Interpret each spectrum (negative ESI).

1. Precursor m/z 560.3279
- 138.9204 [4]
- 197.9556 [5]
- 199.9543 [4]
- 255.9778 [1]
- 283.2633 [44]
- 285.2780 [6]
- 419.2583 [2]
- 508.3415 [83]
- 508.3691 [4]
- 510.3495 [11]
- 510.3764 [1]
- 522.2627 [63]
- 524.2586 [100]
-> Ion formula probably C26H54ClNO7P-. What was isolated is the M+2 isotope of that ion. The spectrum may be mixed. Elutes at 2.9 min. Energy setting: 30.

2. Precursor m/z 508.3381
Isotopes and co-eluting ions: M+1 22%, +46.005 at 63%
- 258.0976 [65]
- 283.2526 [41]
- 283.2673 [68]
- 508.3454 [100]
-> Ion formula C25H51NO7P-; adduct and structure open. A better scan would help confirm this. Elutes at 2.9 min. Energy setting: 30.

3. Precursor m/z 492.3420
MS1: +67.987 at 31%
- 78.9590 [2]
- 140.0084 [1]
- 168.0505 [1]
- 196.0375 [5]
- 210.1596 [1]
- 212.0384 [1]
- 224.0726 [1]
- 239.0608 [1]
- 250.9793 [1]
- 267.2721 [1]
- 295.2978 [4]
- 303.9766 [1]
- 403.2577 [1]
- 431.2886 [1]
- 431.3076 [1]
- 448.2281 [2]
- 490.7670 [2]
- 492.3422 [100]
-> Ion formula C25H51NO6P-; adduct and structure open. A better scan would help confirm this. Elutes at 2.9 min. Energy setting: 30.

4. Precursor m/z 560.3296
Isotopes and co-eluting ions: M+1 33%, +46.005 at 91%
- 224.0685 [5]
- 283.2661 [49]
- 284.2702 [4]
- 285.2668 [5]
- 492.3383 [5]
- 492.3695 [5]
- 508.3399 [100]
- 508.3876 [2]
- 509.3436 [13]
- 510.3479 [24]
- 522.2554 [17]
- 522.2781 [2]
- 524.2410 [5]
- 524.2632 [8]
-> Probably LPC 18:0, C26H54NO7P, as [M+Cl]-. What was isolated is the M+2 isotope of that ion. Elutes at 2.9 min. Energy setting: 30.

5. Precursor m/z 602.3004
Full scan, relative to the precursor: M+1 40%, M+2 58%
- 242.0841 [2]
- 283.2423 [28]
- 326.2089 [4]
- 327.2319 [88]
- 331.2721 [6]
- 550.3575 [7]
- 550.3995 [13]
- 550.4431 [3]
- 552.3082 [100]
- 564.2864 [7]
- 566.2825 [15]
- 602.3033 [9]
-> A weak lead: LPC 22:6, C30H50NO7P, [M+Cl]-. Elutes at 2.9 min. Energy setting: 30.
Assigned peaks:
m/z 283.2423 C21H31-
m/z 564.2864 C27H48ClNO7P- (C3H2 lost)
m/z 566.2825 C30H46ClNO5P- (2 H2O lost)
m/z 602.3033 C30H50ClNO7P- precursor

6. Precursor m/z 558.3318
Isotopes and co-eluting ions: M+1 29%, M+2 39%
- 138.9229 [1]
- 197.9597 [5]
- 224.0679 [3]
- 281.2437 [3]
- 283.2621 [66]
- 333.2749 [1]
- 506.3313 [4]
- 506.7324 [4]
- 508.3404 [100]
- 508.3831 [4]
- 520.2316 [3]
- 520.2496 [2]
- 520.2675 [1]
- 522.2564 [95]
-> A weak lead: LPC 18:0, C26H54NO7P, [M+Cl]-. Elutes at 2.9 min. Energy setting: 30.
Assigned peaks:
m/z 283.2621 C18H35O2-

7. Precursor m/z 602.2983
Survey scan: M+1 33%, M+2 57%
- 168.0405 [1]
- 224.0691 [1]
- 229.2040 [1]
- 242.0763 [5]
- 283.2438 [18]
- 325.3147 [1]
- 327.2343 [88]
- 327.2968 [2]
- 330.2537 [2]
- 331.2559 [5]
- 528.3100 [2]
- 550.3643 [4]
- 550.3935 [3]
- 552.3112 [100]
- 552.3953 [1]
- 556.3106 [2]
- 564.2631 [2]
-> Ion formula probably C30H50ClNO7P-. Class: Glycerophospholipids. Elutes at 2.9 min. Energy setting: 30.
Assigned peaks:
m/z 242.0763 C15H13ClN-
m/z 283.2438 C21H31-
m/z 327.2343 C22H31O2-

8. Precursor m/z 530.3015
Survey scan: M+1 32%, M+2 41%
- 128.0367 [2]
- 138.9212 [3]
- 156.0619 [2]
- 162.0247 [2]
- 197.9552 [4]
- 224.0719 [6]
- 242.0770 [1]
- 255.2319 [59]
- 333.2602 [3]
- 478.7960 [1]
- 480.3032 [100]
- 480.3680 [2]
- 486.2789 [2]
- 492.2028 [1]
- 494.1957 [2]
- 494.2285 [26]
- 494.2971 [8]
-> Ion formula C24H50ClNO7P-; adduct and structure open. Elutes at 2.9 min. Energy setting: 30.

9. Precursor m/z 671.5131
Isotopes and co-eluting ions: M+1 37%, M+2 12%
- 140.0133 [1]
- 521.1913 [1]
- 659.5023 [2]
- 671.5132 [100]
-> Ion formula probably C37H72N2O6P-. Elutes at 2.9 min. Energy setting: 30.

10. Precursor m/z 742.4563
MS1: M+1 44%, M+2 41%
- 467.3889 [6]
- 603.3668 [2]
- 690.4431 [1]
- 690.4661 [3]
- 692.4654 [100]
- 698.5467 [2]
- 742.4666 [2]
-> A weak lead: LPC 32:6, C40H70NO7P, [M+Cl]-. Elutes at 2.9 min. Energy setting: 30.

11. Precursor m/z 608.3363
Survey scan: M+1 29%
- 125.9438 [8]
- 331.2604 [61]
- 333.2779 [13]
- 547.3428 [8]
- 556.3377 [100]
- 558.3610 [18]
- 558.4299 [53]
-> Ion formula probably C32H51NO8P-. This ion alone may not settle the call. Much of the strong signal is not assigned to this ion. Elutes at 2.9 min. Energy setting: 30.

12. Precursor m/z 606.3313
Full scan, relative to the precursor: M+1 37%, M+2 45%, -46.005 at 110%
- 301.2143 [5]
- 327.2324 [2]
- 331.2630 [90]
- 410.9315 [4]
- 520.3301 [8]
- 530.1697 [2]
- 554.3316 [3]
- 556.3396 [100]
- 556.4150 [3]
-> Ion formula probably C27H52F3NO8P-. This ion alone may not settle the call. Elutes at 2.9 min. Energy setting: 30.

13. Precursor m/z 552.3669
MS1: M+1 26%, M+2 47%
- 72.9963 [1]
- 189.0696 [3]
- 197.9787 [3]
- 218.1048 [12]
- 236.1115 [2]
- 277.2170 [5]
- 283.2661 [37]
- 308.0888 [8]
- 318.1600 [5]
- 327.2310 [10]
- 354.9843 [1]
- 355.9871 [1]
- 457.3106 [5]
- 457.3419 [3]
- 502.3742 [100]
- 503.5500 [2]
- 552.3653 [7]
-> Tentatively LDGCC 18:0, CCCCCCCCCCCCCCCCCC(=O)OCC(O)COC(OCC[N+](C)(C)C)C(=O)[O-] or a related isomer (C28H55NO7, [M+Cl]-). Elutes at 2.9 min. Energy setting: 30.
Ranked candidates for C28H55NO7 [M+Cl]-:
LDGCC 18:0, CCCCCCCCCCCCCCCCCC(=O)OCC(O)COC(OCC[N+](C)(C)C)C(=O)[O-], p=56%
other, p=44%
Assigned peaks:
m/z 218.1048 C9H16NO5-
m/z 277.2170 C18H29O2-
m/z 283.2661 C18H35O2-
m/z 457.3106 C26H46ClO4- (C2H9NO3 lost)
m/z 502.3742 C27H52NO7- (CH3Cl lost)
m/z 552.3653 C28H55ClNO7- precursor

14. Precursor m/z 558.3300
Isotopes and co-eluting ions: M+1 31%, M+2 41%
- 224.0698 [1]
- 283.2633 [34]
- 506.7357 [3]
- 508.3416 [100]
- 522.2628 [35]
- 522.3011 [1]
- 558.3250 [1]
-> Ion formula C26H54ClNO7P-; adduct and structure open. Elutes at 2.9 min. Energy setting: 30.

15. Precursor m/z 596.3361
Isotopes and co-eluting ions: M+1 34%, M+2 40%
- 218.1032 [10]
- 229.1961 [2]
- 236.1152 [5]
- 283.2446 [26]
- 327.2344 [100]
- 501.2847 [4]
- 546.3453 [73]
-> Tentatively LDGCC 22:6, CCC=CCC=CCC=CCC=CCC=CCC=CCCC(=O)OCC(O)COC(OCC[N+](C)(C)C)C(=O)[O-] or a related isomer (C32H51NO7, [M+Cl]-). Elutes at 2.9 min. Energy setting: 30.
Assigned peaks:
m/z 218.1032 C9H16NO5-
m/z 236.1152 C9H18NO6-
m/z 283.2446 C21H31-
m/z 327.2344 C22H31O2-
m/z 546.3453 C31H48NO7- (CH3Cl lost)

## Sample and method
Instrument: ABI Sciex 6600 TripleTOF
Study design: Two symbiotic corals, the stony coral Galaxea fascicularis and the soft coral Clavularia inflata, were exposed to acute heat stress (33 °C for 72 h) or kept at 27 °C. Whole holobiont metabolomes were compared to identify lineage-specific thermal responses.
This injection: run type: pooled QC; method: HILIC, negative mode; material: Holobiont; chromatography: HILIC; ACQUITY UPLC BEH Amide (100 x 2.1mm,1.7um); sample source: holobiont
Project: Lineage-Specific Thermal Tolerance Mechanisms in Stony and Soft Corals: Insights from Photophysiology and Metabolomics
